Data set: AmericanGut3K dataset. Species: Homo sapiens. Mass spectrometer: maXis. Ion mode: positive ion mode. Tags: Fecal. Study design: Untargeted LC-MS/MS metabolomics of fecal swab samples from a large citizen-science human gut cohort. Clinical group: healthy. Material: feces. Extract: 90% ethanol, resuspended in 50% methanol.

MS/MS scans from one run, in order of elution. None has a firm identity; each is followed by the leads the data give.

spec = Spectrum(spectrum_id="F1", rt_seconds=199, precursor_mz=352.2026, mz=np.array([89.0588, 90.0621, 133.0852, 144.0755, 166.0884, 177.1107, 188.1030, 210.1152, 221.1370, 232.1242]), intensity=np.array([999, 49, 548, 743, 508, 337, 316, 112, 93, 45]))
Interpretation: Small ions: 144.0755 C5H10N3O2+, 89.0588 C4H9O2+.

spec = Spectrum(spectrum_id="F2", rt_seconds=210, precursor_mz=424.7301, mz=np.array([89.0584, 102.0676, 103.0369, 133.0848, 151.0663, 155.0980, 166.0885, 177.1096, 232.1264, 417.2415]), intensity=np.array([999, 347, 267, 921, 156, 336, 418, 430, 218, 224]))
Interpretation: Small ions: 89.0584 C4H9O2+.

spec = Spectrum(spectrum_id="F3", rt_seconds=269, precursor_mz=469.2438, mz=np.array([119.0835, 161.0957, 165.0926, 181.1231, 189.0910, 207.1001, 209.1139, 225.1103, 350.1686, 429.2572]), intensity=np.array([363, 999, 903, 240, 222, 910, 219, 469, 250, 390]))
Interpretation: Ion formula probably C24H37O9+. This scan alone may not settle the call.
